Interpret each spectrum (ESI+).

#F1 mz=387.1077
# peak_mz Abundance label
341.1029 3
323.0919 39 C19H15O5+ (CH2O2 + H2O lost)
309.0767 3
308.0685 3
298.1163 2
297.1129 55 C18H17O4+ (C2H2O4 lost)
291.0660 14 C18H11O4+ (C2H8O4 lost)
282.0895 5
279.1023 3
266.0912 4
265.0864 100 C17H13O3+
263.0707 2
250.0629 4
247.0759 8 C17H11O2+
245.0450 3
237.0915 18 C16H13O2+
234.0679 3
233.0602 5 C16H9O2+
219.0845 1
219.0625 2
205.0654 1
201.0550 4
175.0759 9 C11H11O2+
160.0520 2
133.1016 1
123.0444 2
116.0711 2
109.1017 2
107.0861 2
95.0862 2
95.0498 2
86.0972 2
85.0291 4 C4H5O2+
81.0707 2
70.0660 2
60.0818 1
ID: Tentatively DCA-CC, COc1cc(C2Oc3c(OC)cc(C=CC(=O)O)cc3C2C(=O)O)ccc1O or a related isomer (C20H18O8, [M+H]+). Elutes at 10.7 min.
Structure candidates for C20H18O8 [M+H]+, most likely first: COc1cc(C=C2C(=O)OC(c3ccc(O)c(OC)c3)C2C(=O)O)ccc1O 0.08; COc1cc(C=C(C(=O)O)C(=Cc2ccc(O)c(OC)c2)C(=O)O)ccc1O 0.06; DCA-CC, COc1cc(C2Oc3c(OC)cc(C=CC(=O)O)cc3C2C(=O)O)ccc1O 0.05; COc1cc(C=C(C(=O)O)c2c(C=CC(=O)O)ccc(OC)c2O)ccc1O 0.03; something else 0.78

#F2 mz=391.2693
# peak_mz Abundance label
355.2642 6
181.1224 5 C11H17O2+
181.0499 37 C9H9O4+
167.0343 6 C8H7O4+
165.0912 5 C10H13O2+
163.1120 5 C11H15O+
153.0912 5 C9H13O2+
149.0237 100 C8H5O3+
147.1173 6 C11H15+
145.1013 5 C11H13+
139.1122 9 C9H15O+
137.1327 6 C10H17+
137.0963 6 C9H13O+
137.0600 15 C8H9O2+
135.1173 8 C10H15+
133.1015 6 C10H13+
125.0966 5 C8H13O+
125.0602 5 C7H9O2+
123.1172 13 C9H15+
121.1017 15 C9H13+
119.0860 6 C9H11+
111.0810 6 C7H11O+
109.1017 15 C8H13+
109.0654 20 C7H9O+
107.0861 9 C8H11+
104.0712 6
97.0654 6 C6H9O+
95.0862 15 C7H11+
95.0498 15 C6H7O+
93.0705 8 C7H9+
86.0971 8
85.0655 19 C5H9O+
81.0706 16 C6H9+
71.0864 13 C5H11+
69.0707 6 C5H9+
57.0708 9 C4H9+
ID: Best ion formula, uncertain: C20H39O7+. Elutes at 10.7 min.

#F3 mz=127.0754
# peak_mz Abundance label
127.0759 66 C7H11O2+ (precursor)
109.1018 47
109.0654 50 C7H9O+ (H2O lost)
109.0290 30
99.0810 12 C6H11O+ (CO lost)
99.0558 1
99.0447 6 C5H7O2+ (C2H4 lost)
97.0292 4 C5H5O2+ (C2H6 lost)
87.0447 4
85.0655 33 C5H9O+ (C2H2O lost)
85.0291 25 C4H5O2+ (C3H6 lost)
83.0862 5 C6H11+ (CO2 lost)
83.0499 10 C5H7O+ (C2H4O lost)
82.0737 2
82.0659 6
81.0707 100 C6H9+ (CH2O2 lost)
81.0343 19 C5H5O+ (C2H6O lost)
79.0551 20 C6H7+ (CH4O2 lost)
71.0864 3
71.0500 22 C4H7O+ (C3H4O lost)
71.0136 1
69.0708 13 C5H9+ (C2H2O2 lost)
69.0344 6 C4H5O+ (C3H6O lost)
67.0552 33 C5H7+ (C2H4O2 lost)
59.0499 2
57.0709 16 C4H9+ (C3H2O2 lost)
57.0345 21 C3H5O+ (C4H6O lost)
55.0552 7 C4H7+ (C3H4O2 lost)
55.0187 1
53.0396 4 C4H5+ (C3H6O2 lost)
ID: Likely formula C7H10O2 ([M+H]+, ion C7H11O2+). Elutes at 10.7 min.
Structure candidates for C7H10O2 [M+H]+, most likely first: 5-methylhex-4-ene-2,3-dione, CC(=O)C(=O)C=C(C)C 0.04; 2-oxohept-3-enal, CCCC=CC(=O)C=O 0.04; CC1CC(C)C(=O)C1=O 0.04; 2-methylhex-2-enedial, CC(C=O)=CCCC=O 0.04; something else 0.84

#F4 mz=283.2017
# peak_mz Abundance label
283.2023 24 C15H27N2O3+ (precursor)
247.1341 8
237.1966 60 C14H25N2O+ (CH2O2 lost)
219.1861 34 C14H23N2+ (CH2O2 + H2O lost)
219.1389 6 C14H19O2+ (CH8N2O lost)
205.1229 6 C13H17O2+ (C2H10N2O lost)
202.1595 6 C14H20N+ (CH7NO3 lost)
201.1284 8 C14H17O+ (CH10N2O2 lost)
199.1125 6
173.1328 6 C13H17+
161.0965 6
159.1172 8 C12H15+
156.1388 7 C9H18NO+
154.1229 10 C9H16NO+
149.0965 8 C10H13O+
145.1015 6 C11H13+
137.0964 8 C9H13O+
135.1173 6 C10H15+
135.0808 7 C9H11O+
134.0969 8 C9H12N+
133.0862 9
130.0867 31 C6H12NO2+
125.0601 8 C7H9O2+
123.0808 9 C8H11O+
121.1018 7 C9H13+
119.0860 8 C9H11+
109.0653 7 C7H9O+
107.0860 7 C8H11+
98.0606 8 C5H8NO+
97.0654 8 C6H9O+
95.0862 9 C7H11+
93.0705 8 C7H9+
89.0604 30
84.0815 100 C5H10N+
82.0659 100 C5H8N+
81.0707 7 C6H9+
ID: Ion formula C15H27N2O3+; adduct and structure open. Likely class: Carboxylic acids and derivatives. This scan alone may not settle the call. Elutes at 10.7 min.

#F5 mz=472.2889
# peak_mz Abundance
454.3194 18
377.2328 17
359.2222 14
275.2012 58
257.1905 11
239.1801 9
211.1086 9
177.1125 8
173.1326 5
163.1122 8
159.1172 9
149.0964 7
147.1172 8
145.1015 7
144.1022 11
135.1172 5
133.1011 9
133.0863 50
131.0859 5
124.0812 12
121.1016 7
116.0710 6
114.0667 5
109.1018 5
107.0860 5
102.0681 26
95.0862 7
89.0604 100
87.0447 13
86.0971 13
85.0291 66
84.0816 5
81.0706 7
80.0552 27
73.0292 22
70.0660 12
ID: Low-mass fragments fit 159.1172 C12H15+, 147.1172 C11H15+, 145.1015 C11H13+, 135.1172 C10H15+, 133.1011 C10H13+, 121.1016 C9H13+, 116.0710 C5H10NO2+, 114.0667 C4H8N3O+, 95.0862 C7H11+, 89.0604 C4H9O2+, 87.0447 C4H7O2+, 86.0971 C5H12N+, 85.0291 C4H5O2+, 84.0816 C5H10N+, 81.0706 C6H9+, 73.0292 C3H5O2+, 70.0660 C4H8N+. Often a marker: 89.0604 (polyethylene glycol unit); isomers are possible. Candidate ion formulas, none certain: C24H42NO8+ (score 0.11, explains 83%). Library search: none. Elutes at 10.7 min.

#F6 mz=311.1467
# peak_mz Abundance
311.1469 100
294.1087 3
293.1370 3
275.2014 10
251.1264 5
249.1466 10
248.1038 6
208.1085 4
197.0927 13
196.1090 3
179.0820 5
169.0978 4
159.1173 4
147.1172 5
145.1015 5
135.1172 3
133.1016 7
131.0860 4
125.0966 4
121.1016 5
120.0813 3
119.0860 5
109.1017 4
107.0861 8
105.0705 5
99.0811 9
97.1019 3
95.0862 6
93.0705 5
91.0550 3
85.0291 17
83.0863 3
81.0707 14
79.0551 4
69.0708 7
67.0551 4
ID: Losses from the precursor: H2O to 293.1370, C2H4O2 to 251.1264. Low-mass fragments fit 159.1173 C12H15+, 147.1172 C11H15+, 145.1015 C11H13+, 135.1172 C10H15+, 133.1016 C10H13+, 131.0860 C10H11+, 125.0966 C8H13O+, 121.1016 C9H13+, 120.0813 C8H10N+, 119.0860 C9H11+, 109.1017 C8H13+, 107.0861 C8H11+, 105.0705 C8H9+, 99.0811 C6H11O+, 97.1019 C7H13+, 95.0862 C7H11+, 93.0705 C7H9+, 91.0550 C7H7+, 85.0291 C4H5O2+, 83.0863 C6H11+, 81.0707 C6H9+, 79.0551 C6H7+, 69.0708 C5H9+, 67.0551 C5H7+. Often a marker: 120.0813 (phenylalanine immonium), 91.0550 (benzyl or tropylium); isomers are possible. Formula: undetermined. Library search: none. Elutes at 10.7 min.

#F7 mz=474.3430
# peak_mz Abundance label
474.3444 79 C25H48NO7+ (precursor)
345.1318 3
277.2172 3
253.2172 3
217.1955 6 C16H25+
161.1328 3
149.1327 3
148.0609 3
147.1173 4 C11H15+
145.0499 27 C6H9O4+
144.1023 9 C7H14NO2+
135.1173 6 C10H15+
133.1015 6 C10H13+
130.0502 3
123.1174 3
121.1016 7 C9H13+
119.0861 3
116.0711 3
113.0966 12 C7H13O+
109.1017 4 C8H13+
107.0861 5 C8H11+
99.0811 9 C6H11O+
97.0655 3
95.0862 9 C7H11+
93.0706 4 C7H9+
91.0548 3
86.0971 5 C5H12N+
85.1019 8 C6H13+
85.0291 100 C4H5O2+
83.0863 3
81.0707 8 C6H9+
79.0550 3
71.0864 6 C5H11+
70.0660 7 C4H8N+
67.0551 4 C5H7+
60.0817 20 C3H10N+
ID: Tentatively the lipid CAR 18:1;O3 (C25H47NO7, [M+H]+). Elutes at 10.7 min.

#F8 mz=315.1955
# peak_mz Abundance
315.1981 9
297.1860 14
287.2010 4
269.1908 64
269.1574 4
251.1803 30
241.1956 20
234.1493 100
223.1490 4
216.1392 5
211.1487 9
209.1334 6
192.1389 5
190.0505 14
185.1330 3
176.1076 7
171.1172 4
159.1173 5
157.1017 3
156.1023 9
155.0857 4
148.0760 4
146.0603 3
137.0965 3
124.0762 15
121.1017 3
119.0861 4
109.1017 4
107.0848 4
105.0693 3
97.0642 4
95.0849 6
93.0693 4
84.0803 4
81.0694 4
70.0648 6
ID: Ion formula C20H27O3+; adduct and structure open. This scan alone may not settle the call. Much of the strong signal is not assigned to this ion. Elutes at 10.6 min.

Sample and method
Source: Mus musculus
Instrument: Q-Exactive
Preparation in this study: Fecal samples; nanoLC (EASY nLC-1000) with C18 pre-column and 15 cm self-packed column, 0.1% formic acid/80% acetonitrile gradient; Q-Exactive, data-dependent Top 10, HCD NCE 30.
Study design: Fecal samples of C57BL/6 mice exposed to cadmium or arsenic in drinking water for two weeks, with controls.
This injection: method: nanoLC Q-Exactive positive DDA; medium: drinking water; strain: C57BL/6; material: feces; time: 2 weeks exposure
Study: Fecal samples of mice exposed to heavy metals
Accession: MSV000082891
